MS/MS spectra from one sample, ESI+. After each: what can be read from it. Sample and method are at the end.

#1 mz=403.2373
228.1382,100 [C15H18NO+]
188.1069,94 [C12H14NO+]
403.2375,92 [C26H31N2O2+ (precursor)]
202.1223,49 [C13H16NO+]
213.1151,32 [C14H15NO+•]
373.1908,32 [C24H25N2O2+]
174.0911,28 [C11H12NO+]
176.1068,18 [C11H14NO+]
216.1385,17 [C14H18NO+]
345.1599,15 [C22H21N2O2+]
173.0835,13 [C11H11NO+•]
388.2158,13
347.1767,12
187.0984,11 [C12H13NO+•]
Assignment: Ion formula probably C26H31N2O2+. Observed at 7.4 min.

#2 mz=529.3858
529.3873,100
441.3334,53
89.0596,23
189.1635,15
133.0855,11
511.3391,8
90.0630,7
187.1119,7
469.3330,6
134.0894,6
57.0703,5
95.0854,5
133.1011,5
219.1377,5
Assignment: Low-mass fragments fit 133.1011 C10H13+, 133.0855 C6H13O3+, 95.0854 C7H11+, 89.0596 C4H9O2+, 57.0703 C4H9+. Often a marker: 133.0855 (polyethylene glycol unit), 89.0596 (polyethylene glycol unit); isomers are possible. No confident formula. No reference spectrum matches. Observed at 7.5 min.

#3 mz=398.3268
99.0440,100 [C5H7O2+]
398.3285,78 [C23H44NO4+ (precursor)]
380.3158,76 [C23H42NO3+]
98.0600,63 [C5H8NO+]
264.2690,41 [C18H34N+]
60.0449,31 [C2H6NO+]
362.3046,26 [C23H40NO2+]
265.2533,22 [C18H33O+]
282.2780,18 [C18H36NO+]
140.0708,16 [C7H10NO2+]
100.0756,16 [C5H10NO+]
71.0857,15 [C5H11+]
57.0703,15 [C4H9+]
300.2891,14 [C18H38NO2+]
Assignment: Ion formula probably C23H44NO4+. Observed at 7.6 min.

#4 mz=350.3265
89.0597,100
151.0963,94 [C6H15O4+]
57.0703,26 [C4H9+]
71.0858,22 [C5H11+]
133.0856,18
85.1013,9 [C6H13+]
107.0700,6 [C4H11O3+]
109.1012,6 [C8H13+]
197.0898,5
60.0199,5
107.0849,5 [C8H11+]
Assignment: [M+NH4]+ of C19H40O4; a weak lead is 2-[2-(2-tridecoxyethoxy)ethoxy]ethanol, CCCCCCCCCCCCCOCCOCCOCCO or something close to it. Class: Organooxygen compounds. Observed at 7.6 min.
Structure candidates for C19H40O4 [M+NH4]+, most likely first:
  2-[2-(2-tridecoxyethoxy)ethoxy]ethanol, CCCCCCCCCCCCCOCCOCCOCCO 0.57
  2-[2-[2-(11-methyldodecoxy)ethoxy]ethoxy]ethanol, CC(C)CCCCCCCCCCOCCOCCOCCO 0.07
  something else 0.36

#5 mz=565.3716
565.3693,100 [C30H54NaO8+ (precursor)]
321.2409,11
57.0704,10 [C4H9+]
211.0939,9 [C9H16NaO4+]
109.1011,8 [C8H13+]
93.0702,7 [C7H9+]
387.4578,7
95.0858,7 [C7H11+]
377.2697,7
399.6963,6
513.6608,6
145.1021,6
131.0847,6 [C10H11+]
250.7696,6
Assignment: Ion formula probably C30H54NaO8+. Another ion of the same compound would help confirm this. Observed at 7.6 min.

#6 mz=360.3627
119.0854,100 [C9H11+]
360.3621,43 [C25H46N+ (precursor)]
240.2683,13 [C16H34N+]
58.0655,5 [C3H8N+]
91.0542,3
242.2830,3
Assignment: [M]+ of C25H46N; a weak lead is (4-ethylphenyl)methyl-dimethyl-tetradecylazanium, CCCCCCCCCCCCCC[N+](C)(C)Cc1ccc(CC)cc1 or something close to it. Class: Benzene and substituted derivatives. Observed at 7.7 min.
Structure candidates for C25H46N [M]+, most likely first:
  (4-ethylphenyl)methyl-dimethyl-tetradecylazanium, CCCCCCCCCCCCCC[N+](C)(C)Cc1ccc(CC)cc1 0.62
  something else 0.38

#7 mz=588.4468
89.0597,100
133.0858,55
121.0647,38 [C8H9O+]
57.0703,30 [C4H9+]
165.0909,29 [C10H13O2+]
333.2791,27
71.0857,20 [C5H11+]
85.1013,19 [C6H13+]
177.1117,16
289.2515,14 [C20H33O+]
403.2323,13 [C20H35O8+]
87.0443,11 [C4H7O2+]
147.0799,10 [C10H11O+]
209.1174,8 [C12H17O3+]
Assignment: [M+NH4]+ of C32H58O8; a weak lead is CCCCCCCCCCCCc1ccc(OCCOCCOCCOCCOCCOCCOCCO)cc1 or something close to it. Observed at 7.8 min.
Structure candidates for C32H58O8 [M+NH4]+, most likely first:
  CCCCCCCCCCCCc1ccc(OCCOCCOCCOCCOCCOCCOCCO)cc1 0.09
  CCCCCCCCCCC(C)c1ccc(OCCOCCOCCOCCOCCOCCOCCO)cc1 (in silico) 0.03
  something else 0.88

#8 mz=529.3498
319.2241,100 [C18H32NaO3+]
529.3522,51 [C30H50NaO6+ (precursor)]
233.1141,25 [C12H18NaO3+]
189.1637,7 [C14H21+]
201.1636,7 [C15H21+]
187.1477,5 [C14H19+]
95.0855,5 [C7H11+]
451.3572,5
119.0848,4 [C9H11+]
107.0854,4
133.1010,4
233.0755,3
175.1483,3
147.1171,3
Assignment: C30H50NaO6+; most likely C30H50O6 as [M+Na]+. No structure assigned. Observed at 7.8 min.

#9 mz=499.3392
499.3369,100 [C29H48NaO5+ (precursor)]
123.0804,16 [C8H11O+]
95.0855,15 [C7H11+]
151.0752,10 [C9H11O2+]
81.0701,10 [C6H9+]
57.0703,7 [C4H9+]
313.2729,7 [C19H37O3+]
71.0859,6 [C5H11+]
109.1008,4 [C8H13+]
85.1010,4 [C6H13+]
141.0905,3 [C8H13O2+]
83.0856,3 [C6H11+]
67.0544,3 [C5H7+]
79.0543,2 [C6H7+]
Assignment: C29H48NaO5+; most likely C29H48O5 as [M+Na]+. No structure assigned. A better scan would help confirm this. Observed at 7.9 min.

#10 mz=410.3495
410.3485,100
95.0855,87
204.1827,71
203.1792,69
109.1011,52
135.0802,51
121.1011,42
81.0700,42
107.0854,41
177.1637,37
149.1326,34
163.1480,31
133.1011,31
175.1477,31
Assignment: Ion formula probably C29H45O+. What was isolated is the M+1 isotope of that ion. Observed at 8.1 min.

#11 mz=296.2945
296.2945,100 [C19H38NO+ (precursor)]
58.0292,26 [C2H4NO+]
57.0703,19 [C4H9+]
69.0701,17 [C5H9+]
71.0858,16 [C5H11+]
114.0912,16 [C6H12NO+]
128.1069,14 [C7H14NO+]
83.0856,13 [C6H11+]
97.1011,10 [C7H13+]
100.0757,10 [C5H10NO+]
142.1227,10 [C8H16NO+]
95.0855,9 [C7H11+]
81.0700,8 [C6H9+]
85.1013,7 [C6H13+]
Assignment: A weak lead: FA 18:1 amide of methylamine, C19H37NO, [M+H]+. Observed at 8.1 min.

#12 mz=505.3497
505.3506,100 [C28H50NaO6+ (precursor)]
233.1145,25 [C12H18NaO3+]
81.0700,11 [C6H9+]
249.1073,8
295.2238,8 [C16H32NaO3+]
57.0702,7 [C4H9+]
377.3358,7
107.0856,7 [C8H11+]
109.1008,6 [C8H13+]
71.0861,6 [C5H11+]
176.0975,6
79.0157,5 [C3H4NaO+]
60.9846,5
Assignment: Ion formula probably C28H50NaO6+. Observed at 8.2 min.

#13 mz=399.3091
97.0648,100 [C6H9O+]
125.0596,55 [C7H9O2+]
399.3080,49 [C23H43O5+ (precursor)]
69.0702,35 [C5H9+]
57.0703,30 [C4H9+]
71.0858,28 [C5H11+]
143.0703,27 [C7H11O3+]
95.0855,22 [C7H11+]
113.0597,19 [C6H9O2+]
85.1013,17 [C6H13+]
109.1012,17 [C8H13+]
85.0648,16 [C5H9O+]
81.0700,16 [C6H9+]
115.0753,15 [C6H11O2+]
Assignment: Ion formula probably C23H43O5+. Observed at 8.2 min.

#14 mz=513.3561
191.1791,100 [C14H23+]
203.1427,55 [C14H19O+]
95.0853,37 [C7H11+]
185.1321,34 [C14H17+]
109.1009,32 [C8H13+]
203.1792,28 [C15H23+]
135.1166,27 [C10H15+]
189.1635,27 [C14H21+]
513.3546,26 [C30H50NaO5+ (precursor)]
179.1062,25 [C11H15O2+]
121.1011,22 [C9H13+]
177.1271,22 [C12H17O+]
161.1319,21 [C12H17+]
147.1172,21 [C11H15+]
Assignment: C30H50NaO5+; most likely C30H50O5 as [M+Na]+. No structure assigned. A better scan would help confirm this. Observed at 8.2 min.

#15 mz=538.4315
283.2628,100 [C18H35O2+]
101.0596,38 [C5H9O2+]
89.0596,11
57.0703,9 [C4H9+]
71.0858,5 [C5H11+]
85.1012,3
133.0859,3
417.4538,2
317.7912,2
57.0340,2
81.0701,2
211.0934,2
Assignment: Ion formula probably C28H60NO8+. This spectrum alone may not be enough to confirm it. Observed at 8.3 min.
Structure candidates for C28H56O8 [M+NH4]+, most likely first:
  CCCCCCCCCCCCCCCC(=O)OCCOCCOCCOCCOCCOCCO 0.39
  something else 0.61

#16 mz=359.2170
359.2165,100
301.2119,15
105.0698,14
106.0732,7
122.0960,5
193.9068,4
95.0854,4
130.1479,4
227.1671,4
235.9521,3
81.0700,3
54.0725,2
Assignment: Ranked ion formulas (unconfirmed): C17H31N2O6+ 0.52. If right, neutral C17H30N2O6, [M+H]+. If C17H31N2O6+: peaks explained: 301.2119 C15H29N2O4+, 122.0960 C8H12N+, 105.0698 C8H9+, 95.0854 C7H11+, 81.0700 C6H9+. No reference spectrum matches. Observed at 8.3 min.

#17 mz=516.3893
123.0803,100 [C8H11O+]
313.2742,75 [C19H37O3+]
481.3510,46 [C28H49O6+]
243.1227,42 [C12H19O5+]
95.0855,34 [C7H11+]
141.0908,30 [C8H13O2+]
81.0700,28 [C6H9+]
187.0964,27 [C9H15O4+]
151.0752,27 [C9H11O2+]
57.0703,26 [C4H9+]
71.0858,17 [C5H11+]
169.0864,14 [C9H13O3+]
105.0700,13 [C8H9+]
79.0544,13 [C6H7+]
Assignment: Ion formula probably C28H54NO7+. Observed at 8.5 min.

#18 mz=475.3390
195.0989,100 [C9H16NaO3+]
475.3386,59 [C27H48NaO5+ (precursor)]
349.2717,13 [C20H38NaO3+]
165.0517,9 [C7H10NaO3+]
429.1701,7
93.1091,6
109.1011,6 [C8H13+]
117.8991,6
95.0855,5 [C7H11+]
Assignment: C27H48NaO5+; most likely C27H48O5 as [M+Na]+. No structure assigned. A better scan would help confirm this. Observed at 8.5 min.

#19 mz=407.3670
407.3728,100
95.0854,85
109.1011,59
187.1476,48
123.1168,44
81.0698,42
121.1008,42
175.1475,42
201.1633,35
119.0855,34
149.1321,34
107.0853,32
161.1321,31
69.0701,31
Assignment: Ranked ion formulas (unconfirmed): C30H47+ 0.89. If C30H47+: peaks explained: 201.1633 C15H21+, 187.1476 C14H19+, 175.1475 C13H19+, 161.1321 C12H17+, 149.1321 C11H17+, 123.1168 C9H15+, 121.1008 C9H13+, 119.0855 C9H11+, 109.1011 C8H13+, 107.0853 C8H11+, 95.0854 C7H11+, 81.0698 C6H9+, 69.0701 C5H9+. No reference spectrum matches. Observed at 8.6 min.

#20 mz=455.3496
95.0857,100 [C7H11+]
137.1324,60 [C10H17+]
81.0699,54 [C6H9+]
109.1011,49 [C8H13+]
187.1477,42 [C14H19+]
395.3304,40 [C28H43O+]
191.1795,39 [C14H23+]
97.1010,38 [C7H13+]
437.3398,37 [C30H45O2+]
123.1164,36 [C9H15+]
133.1007,36 [C10H13+]
121.1005,31 [C9H13+]
147.1168,30 [C11H15+]
189.1636,28 [C14H21+]
Assignment: C30H47O3+; most likely C30H46O3 as [M+H]+. No structure assigned. Observed at 8.6 min.

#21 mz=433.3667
151.0753,100 [C9H11O2+]
216.1396,28
375.2064,16
191.1062,15 [C12H15O2+]
205.1223,13 [C13H17O2+]
231.1493,12
377.2206,9
203.1168,9
188.1074,7
433.3617,6
133.0854,6
89.0598,6
85.1013,5 [C6H13+]
214.1217,5
Assignment: Composition C28H49O3+; not identified further. A better scan would help confirm this. Observed at 8.7 min.

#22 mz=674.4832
213.1121,100 [C11H17O4+]
227.1277,96 [C12H19O4+]
83.0857,76 [C6H11+]
125.0960,63 [C8H13O+]
383.2064,58
189.1120,57 [C9H17O4+]
175.0964,44 [C8H15O4+]
97.1011,44 [C7H13+]
401.2172,39 [C20H33O8+]
111.0805,32 [C7H11O+]
469.3530,24 [C27H49O6+]
157.0854,20 [C8H13O3+]
483.3692,20 [C28H51O6+]
71.0856,20 [C5H11+]
Assignment: Ion formula probably C36H68NO10+. Observed at 8.8 min.

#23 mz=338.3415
338.3414,100 [C22H44NO+ (precursor)]
74.0967,57 [C4H12N+]
57.0703,49 [C4H9+]
69.0701,9 [C5H9+]
71.0857,9 [C5H11+]
83.0856,9 [C6H11+]
97.1009,8 [C7H13+]
85.1012,8 [C6H13+]
142.1227,6 [C8H16NO+]
170.1540,5 [C10H20NO+]
55.0547,4 [C4H7+]
111.1164,4 [C8H15+]
67.0544,4 [C5H7+]
156.1381,4 [C9H18NO+]
Assignment: C22H44NO+; most likely C22H43NO as [M+H]+. No structure assigned. Observed at 8.8 min.

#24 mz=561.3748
249.1096,100 [C12H18NaO4+]
561.3749,91 [C31H54NaO7+ (precursor)]
305.1369,22
71.0858,7 [C5H11+]
233.1140,6 [C12H18NaO3+]
81.0703,5 [C6H9+]
89.0595,5
57.0704,5 [C4H9+]
220.9158,4
85.9681,4
511.8734,4
67.0547,4
285.2656,4
103.0980,4
Assignment: Ion formula probably C31H54NaO7+. Observed at 8.8 min.

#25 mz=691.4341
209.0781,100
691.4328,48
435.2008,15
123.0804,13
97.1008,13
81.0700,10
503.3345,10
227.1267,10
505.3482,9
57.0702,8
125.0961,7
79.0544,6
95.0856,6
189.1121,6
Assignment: Low-mass fragments fit 125.0961 C8H13O+, 123.0804 C8H11O+, 97.1008 C7H13+, 95.0856 C7H11+, 81.0700 C6H9+, 79.0544 C6H7+, 57.0702 C4H9+. No confident formula. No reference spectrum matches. Observed at 8.9 min.

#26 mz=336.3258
336.3260,100 [C22H42NO+ (precursor)]
72.0811,28 [C4H10N+]
98.0600,27 [C5H8NO+]
55.0547,4 [C4H7+]
140.1066,4 [C8H14NO+]
154.1226,3 [C9H16NO+]
182.1538,2 [C11H20NO+]
216.8511,2
181.8350,2
64.9776,2
70.0655,2 [C4H8N+]
133.9679,1
Assignment: C22H42NO+; most likely C22H41NO as [M+H]+. No structure assigned. Class: Pyrrolidines. Observed at 8.9 min.

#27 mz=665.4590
665.4591,100 [C36H66NaO9+ (precursor)]
211.0938,43 [C9H16NaO4+]
409.2179,29
97.1011,29 [C7H13+]
125.0961,26 [C8H13O+]
477.3550,25 [C27H50NaO5+]
227.1282,18 [C12H19O4+]
183.0989,16 [C8H16NaO3+]
505.3508,15 [C28H50NaO6+]
83.0856,11 [C6H11+]
189.1114,11 [C9H17O4+]
55.0547,10 [C4H7+]
57.0703,10 [C4H9+]
71.0856,8 [C5H11+]
Assignment: Ion formula probably C36H66NaO9+. Observed at 9.0 min.

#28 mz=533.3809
533.3802,100 [C30H54NaO6+ (precursor)]
249.1096,17 [C12H18NaO4+]
277.1408,13 [C14H22NaO4+]
71.0858,9 [C5H11+]
272.7623,6
83.0852,6 [C6H11+]
215.8432,5
357.2133,5
180.8774,5
115.0137,5
Assignment: Ion formula probably C30H54NaO6+. Observed at 9.1 min.
Structure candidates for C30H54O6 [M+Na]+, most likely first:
  CCCCCCCCCCCC(=O)OC1COC2C(OC(=O)CCCCCCCCCCC)COC12 0.09
  CCCCCC=CC(OC(=O)CCCCCCCCCCCCCCC)C1OC(CC(=O)O)CC1O (in silico) 0.04
  something else 0.87

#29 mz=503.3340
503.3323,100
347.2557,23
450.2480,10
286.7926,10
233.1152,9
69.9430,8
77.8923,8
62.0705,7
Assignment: C28H48NaO6+; most likely C28H48O6 as [M+Na]+. No structure assigned. Observed at 9.2 min.

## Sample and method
Source given for the study: environmental samples
MS platform: Q Exactive
Preparation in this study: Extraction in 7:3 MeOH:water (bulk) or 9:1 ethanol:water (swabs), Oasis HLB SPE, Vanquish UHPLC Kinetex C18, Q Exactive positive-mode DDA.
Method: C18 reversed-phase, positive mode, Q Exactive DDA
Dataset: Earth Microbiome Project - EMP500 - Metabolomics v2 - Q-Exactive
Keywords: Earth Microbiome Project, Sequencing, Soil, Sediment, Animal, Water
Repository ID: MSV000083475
